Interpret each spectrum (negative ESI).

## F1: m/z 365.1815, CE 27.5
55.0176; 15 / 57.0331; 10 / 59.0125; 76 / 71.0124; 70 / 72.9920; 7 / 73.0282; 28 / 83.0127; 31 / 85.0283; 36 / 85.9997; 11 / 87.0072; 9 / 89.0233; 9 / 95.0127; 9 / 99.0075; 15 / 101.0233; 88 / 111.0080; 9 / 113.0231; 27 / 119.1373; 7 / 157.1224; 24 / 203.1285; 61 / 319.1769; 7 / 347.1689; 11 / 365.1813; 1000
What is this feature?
Neutral losses: C6H10O5 to 203.1285. Formula candidates: C17H25N4O5-, score 0.51. If C17H25N4O5-: fragment formulas: 319.1769 C16H23N4O3-, 203.1285 C10H19O4-, 111.0080 C5H3O3-. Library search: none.

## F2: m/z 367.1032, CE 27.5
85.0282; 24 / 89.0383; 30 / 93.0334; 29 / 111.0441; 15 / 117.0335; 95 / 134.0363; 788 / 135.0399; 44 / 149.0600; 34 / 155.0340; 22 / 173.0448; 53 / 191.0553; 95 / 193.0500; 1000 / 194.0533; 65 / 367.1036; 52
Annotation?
Tentative composition C17H19O9-. The call may need more than this one scan. (p = 0.57).
Assigned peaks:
- 173.0448 = C7H9O5-
- 191.0553 = C7H11O6-
- 193.0500 = C10H9O4-
- 367.1036 = C17H19O9- (precursor)
Chance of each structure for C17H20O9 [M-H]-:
- 3-O-Feruloylquinic acid, COc1cc(C=CC(=O)OC2CC(O)(C(=O)O)CC(O)C2O)ccc1O (20%)
- 4-Feruloylquinic acid, COc1cc(C=CC(=O)OC2C(O)CC(O)(C(=O)O)CC2O)ccc1O (13%)
- COc1ccc(C=CC(=O)OC2C(O)CC(O)(C(=O)O)CC2O)cc1O (7%)
- COc1ccc(C=CC(=O)OC2CC(O)(C(=O)O)CC(O)C2O)cc1O (5%)
- Methyl chlorogenate, COC(=O)C1(O)CC(O)C(O)C(OC(=O)C=Cc2ccc(O)c(O)c2)C1 (4%)
- something else (51%)

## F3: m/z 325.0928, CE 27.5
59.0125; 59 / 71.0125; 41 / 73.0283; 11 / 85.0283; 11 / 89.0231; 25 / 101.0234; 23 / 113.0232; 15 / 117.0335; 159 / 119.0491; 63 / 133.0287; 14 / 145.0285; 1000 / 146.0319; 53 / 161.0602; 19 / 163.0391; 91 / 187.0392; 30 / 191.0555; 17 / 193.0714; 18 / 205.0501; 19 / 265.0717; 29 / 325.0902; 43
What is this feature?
Tentative composition C15H17O8-. The call may need more than this one scan. (p = 0.65).
Assigned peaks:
- 145.0285 = C9H5O2-
- 163.0391 = C9H7O3-
- 325.0902 = C15H17O8- (precursor)
Chance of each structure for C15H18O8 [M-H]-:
- O=C(O)C(=Cc1ccccc1)OC1OC(CO)C(O)C(O)C1O (14%)
- something else (86%)

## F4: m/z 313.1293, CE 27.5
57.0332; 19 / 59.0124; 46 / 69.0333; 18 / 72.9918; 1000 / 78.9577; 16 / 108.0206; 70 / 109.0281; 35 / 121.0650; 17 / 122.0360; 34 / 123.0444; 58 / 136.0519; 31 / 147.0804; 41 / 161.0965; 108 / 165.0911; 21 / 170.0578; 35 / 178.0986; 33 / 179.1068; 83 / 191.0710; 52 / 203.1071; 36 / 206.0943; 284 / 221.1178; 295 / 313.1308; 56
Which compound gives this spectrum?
Ion C15H21O7-, likely [M-H]- of C15H22O7; structure open.

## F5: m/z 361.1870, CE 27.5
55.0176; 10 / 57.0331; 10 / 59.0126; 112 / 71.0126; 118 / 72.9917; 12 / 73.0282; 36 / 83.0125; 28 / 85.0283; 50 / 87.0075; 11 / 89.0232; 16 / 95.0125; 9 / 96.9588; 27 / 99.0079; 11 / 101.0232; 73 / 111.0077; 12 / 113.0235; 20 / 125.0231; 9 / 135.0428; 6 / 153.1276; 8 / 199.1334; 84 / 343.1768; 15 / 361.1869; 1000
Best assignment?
Neutral losses: H2O to 343.1768, C6H10O5 to 199.1334. Formula: undetermined. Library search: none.

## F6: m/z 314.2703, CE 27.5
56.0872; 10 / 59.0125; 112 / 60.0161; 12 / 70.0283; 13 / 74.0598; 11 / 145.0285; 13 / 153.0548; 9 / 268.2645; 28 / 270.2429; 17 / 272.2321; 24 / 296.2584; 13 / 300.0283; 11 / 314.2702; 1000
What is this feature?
Tentative composition C18H36NO3-.

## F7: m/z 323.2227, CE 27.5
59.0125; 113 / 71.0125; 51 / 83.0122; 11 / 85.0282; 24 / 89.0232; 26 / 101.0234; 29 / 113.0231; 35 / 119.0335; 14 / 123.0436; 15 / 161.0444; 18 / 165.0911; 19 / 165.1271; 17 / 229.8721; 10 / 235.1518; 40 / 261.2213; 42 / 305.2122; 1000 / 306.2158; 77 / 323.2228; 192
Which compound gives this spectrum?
Neutral losses: H2O to 305.2122. Formula candidates: C19H31O4-, score 0.91. The first would be C19H32O4 as [M-H]-. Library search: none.

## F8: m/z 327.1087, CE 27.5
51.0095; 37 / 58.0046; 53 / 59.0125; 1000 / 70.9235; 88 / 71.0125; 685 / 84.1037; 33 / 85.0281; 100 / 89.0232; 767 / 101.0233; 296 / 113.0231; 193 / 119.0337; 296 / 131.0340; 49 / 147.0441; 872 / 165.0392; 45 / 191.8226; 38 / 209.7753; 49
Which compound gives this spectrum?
Formula candidates: C16H15N4O4-, score 0.09. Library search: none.

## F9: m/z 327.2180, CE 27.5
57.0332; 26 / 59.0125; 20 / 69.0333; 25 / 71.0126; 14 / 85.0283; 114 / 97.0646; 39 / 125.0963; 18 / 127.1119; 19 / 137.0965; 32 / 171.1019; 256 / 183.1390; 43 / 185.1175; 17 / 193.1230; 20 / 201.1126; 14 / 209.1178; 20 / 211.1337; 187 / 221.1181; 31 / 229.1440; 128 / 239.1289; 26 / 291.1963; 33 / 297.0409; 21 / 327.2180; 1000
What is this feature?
Likely the lipid FA 18:2;O3 (C18H32O5, [M-H]-). (p = 0.72).
Assigned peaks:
- 125.0963 = C8H13O-
- 127.1119 = C8H15O-
- 137.0965 = C9H13O-
- 171.1019 = C9H15O3-
- 183.1390 = C11H19O2-
- 185.1175 = C10H17O3-
- 193.1230 = C12H17O2-
- 201.1126 = C10H17O4-
- 209.1178 = C12H17O3-
- 211.1337 = C12H19O3-
- 229.1440 = C12H21O4- (loss of C6H10O)
- 239.1289 = C13H19O4- (loss of C5H12O)
- 291.1963 = C18H27O3- (loss of 2 H2O)
- 327.2180 = C18H31O5- (precursor)

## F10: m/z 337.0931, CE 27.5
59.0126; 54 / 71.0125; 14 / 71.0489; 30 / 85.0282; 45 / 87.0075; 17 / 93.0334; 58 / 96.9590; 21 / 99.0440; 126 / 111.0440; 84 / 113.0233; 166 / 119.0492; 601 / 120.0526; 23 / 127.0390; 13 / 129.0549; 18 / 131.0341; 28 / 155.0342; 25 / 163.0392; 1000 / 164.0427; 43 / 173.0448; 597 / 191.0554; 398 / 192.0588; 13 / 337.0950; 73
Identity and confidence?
Formula: undetermined. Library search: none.

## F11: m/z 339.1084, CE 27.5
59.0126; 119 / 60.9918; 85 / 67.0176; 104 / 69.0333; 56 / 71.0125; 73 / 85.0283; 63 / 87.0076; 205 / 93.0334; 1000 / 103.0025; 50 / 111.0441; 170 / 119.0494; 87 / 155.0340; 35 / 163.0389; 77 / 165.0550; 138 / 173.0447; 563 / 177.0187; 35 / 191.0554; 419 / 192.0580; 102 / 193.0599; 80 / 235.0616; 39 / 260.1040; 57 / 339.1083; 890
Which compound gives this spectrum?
Ion C16H19O8-, likely [M-H]- of C16H20O8; structure open.

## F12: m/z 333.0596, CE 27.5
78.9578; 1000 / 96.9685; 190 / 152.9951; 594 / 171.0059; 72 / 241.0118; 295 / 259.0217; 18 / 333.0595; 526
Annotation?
The ion is C9H18O11P-.

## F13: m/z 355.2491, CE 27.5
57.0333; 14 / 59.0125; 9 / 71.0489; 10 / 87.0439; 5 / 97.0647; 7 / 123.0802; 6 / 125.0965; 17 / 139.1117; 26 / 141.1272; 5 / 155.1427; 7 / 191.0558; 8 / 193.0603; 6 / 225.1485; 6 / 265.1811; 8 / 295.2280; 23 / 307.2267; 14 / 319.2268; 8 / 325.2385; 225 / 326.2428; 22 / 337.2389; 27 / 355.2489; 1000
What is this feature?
Neutral losses: H2O to 337.2389, CH2O to 325.2385, C2H4O2 to 295.2280. Formula candidates: C20H35O5-, score 0.94. The first would be C20H36O5 as [M-H]-. If C20H35O5-: assigned ions: 337.2389 C20H33O4-, 325.2385 C19H33O4-, 295.2280 C18H31O3-, 125.0965 C8H13O-. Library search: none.

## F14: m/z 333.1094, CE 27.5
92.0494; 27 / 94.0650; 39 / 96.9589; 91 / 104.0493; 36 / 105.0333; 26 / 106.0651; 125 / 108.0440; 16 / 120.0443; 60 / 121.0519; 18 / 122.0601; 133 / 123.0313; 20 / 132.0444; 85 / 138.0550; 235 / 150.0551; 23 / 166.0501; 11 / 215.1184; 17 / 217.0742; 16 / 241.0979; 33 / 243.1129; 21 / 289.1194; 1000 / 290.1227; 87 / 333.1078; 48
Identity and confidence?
Neutral losses: CO2 to 289.1194. Formula: undetermined. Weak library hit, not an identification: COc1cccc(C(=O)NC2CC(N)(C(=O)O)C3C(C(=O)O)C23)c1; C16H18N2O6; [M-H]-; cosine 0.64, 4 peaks.

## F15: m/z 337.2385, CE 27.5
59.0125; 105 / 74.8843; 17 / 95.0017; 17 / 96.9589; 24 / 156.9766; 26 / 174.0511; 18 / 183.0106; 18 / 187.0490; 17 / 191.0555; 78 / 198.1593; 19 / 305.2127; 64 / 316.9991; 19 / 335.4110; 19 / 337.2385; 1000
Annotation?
Tentative composition C20H33O4-.

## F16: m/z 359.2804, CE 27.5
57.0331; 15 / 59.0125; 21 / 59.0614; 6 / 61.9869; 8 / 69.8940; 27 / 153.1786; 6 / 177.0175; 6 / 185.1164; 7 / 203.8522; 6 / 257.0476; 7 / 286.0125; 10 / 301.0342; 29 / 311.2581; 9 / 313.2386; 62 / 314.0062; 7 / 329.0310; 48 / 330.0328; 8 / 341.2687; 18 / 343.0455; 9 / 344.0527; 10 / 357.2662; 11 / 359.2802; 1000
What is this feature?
Tentative composition C20H39O5-.

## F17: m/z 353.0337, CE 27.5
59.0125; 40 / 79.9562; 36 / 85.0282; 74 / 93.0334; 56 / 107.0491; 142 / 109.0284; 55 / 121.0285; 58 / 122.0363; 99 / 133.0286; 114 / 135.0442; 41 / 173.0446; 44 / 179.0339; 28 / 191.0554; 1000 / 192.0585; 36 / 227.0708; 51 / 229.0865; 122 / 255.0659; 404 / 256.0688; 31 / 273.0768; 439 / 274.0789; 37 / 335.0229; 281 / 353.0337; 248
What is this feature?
Ion C15H13O8S-, likely [M-H]- of C15H14O8S; structure open. (p = 0.99).
Assigned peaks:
- 121.0285 = C7H5O2-
- 133.0286 = C8H5O2-
- 173.0446 = C7H9O5-
- 227.0708 = C14H11O3-
- 229.0865 = C14H13O3-
- 255.0659 = C15H11O4- (loss of H2O4S)
- 273.0768 = C15H13O5- (loss of SO3)
- 335.0229 = C15H11O7S- (loss of H2O)
- 353.0337 = C15H13O8S- (precursor)

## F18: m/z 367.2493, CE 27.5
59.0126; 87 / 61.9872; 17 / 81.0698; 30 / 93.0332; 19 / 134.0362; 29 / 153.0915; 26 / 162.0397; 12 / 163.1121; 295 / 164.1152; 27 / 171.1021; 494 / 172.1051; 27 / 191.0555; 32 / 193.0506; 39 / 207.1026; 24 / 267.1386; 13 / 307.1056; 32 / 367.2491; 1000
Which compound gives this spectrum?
Tentative composition C21H35O5-. (p = 0.74).
Assigned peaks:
- 153.0915 = C9H13O2-
- 163.1121 = C11H15O-
- 171.1021 = C9H15O3-
- 193.0506 = C10H9O4-
- 207.1026 = C12H15O3-
- 367.2491 = C21H35O5- (precursor)

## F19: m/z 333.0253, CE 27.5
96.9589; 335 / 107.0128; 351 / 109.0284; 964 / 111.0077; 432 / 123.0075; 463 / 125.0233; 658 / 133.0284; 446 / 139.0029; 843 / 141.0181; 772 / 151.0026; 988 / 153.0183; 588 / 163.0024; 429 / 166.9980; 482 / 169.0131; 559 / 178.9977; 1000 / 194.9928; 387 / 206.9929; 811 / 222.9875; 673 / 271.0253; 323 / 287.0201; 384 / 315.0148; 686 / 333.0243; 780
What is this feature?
The ion is C15H9O9-.

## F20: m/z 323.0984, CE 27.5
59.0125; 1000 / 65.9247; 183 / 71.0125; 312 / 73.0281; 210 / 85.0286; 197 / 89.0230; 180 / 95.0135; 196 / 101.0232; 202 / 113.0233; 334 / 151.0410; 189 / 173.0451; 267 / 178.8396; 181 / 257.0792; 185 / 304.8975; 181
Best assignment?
Ion C12H19O10-, likely [M-H]- of C12H20O10; structure open.

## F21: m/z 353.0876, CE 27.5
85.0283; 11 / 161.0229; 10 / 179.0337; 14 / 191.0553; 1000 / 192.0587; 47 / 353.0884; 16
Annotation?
[M-H]- of C16H18O9, probably Chlorogenic Acid, O=C(C=Cc1ccc(O)c(O)c1)OC1CC(O)(C(=O)O)CC(O)C1O. Class: Organooxygen compounds. (p = 0.90).
Assigned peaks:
- 191.0553 = C7H11O6- quinate
- 353.0884 = C16H17O9- (precursor)
Chance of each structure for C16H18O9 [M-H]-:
- Chlorogenic Acid, O=C(C=Cc1ccc(O)c(O)c1)OC1CC(O)(C(=O)O)CC(O)C1O (90%)
- something else (10%)

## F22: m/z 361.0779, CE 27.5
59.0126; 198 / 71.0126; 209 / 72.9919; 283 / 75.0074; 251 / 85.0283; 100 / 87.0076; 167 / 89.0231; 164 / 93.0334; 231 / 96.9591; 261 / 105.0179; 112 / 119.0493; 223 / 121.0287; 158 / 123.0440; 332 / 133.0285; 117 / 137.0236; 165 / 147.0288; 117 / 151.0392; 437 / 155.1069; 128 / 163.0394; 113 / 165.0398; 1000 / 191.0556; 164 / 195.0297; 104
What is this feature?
Formula: undetermined. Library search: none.

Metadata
Study organism: Kadsura longipedunculata
Mass spectrometer: Q Exactive
Study: Reference metabolome of Kadsura longipedunculata, several tissues, redundant spectra removed
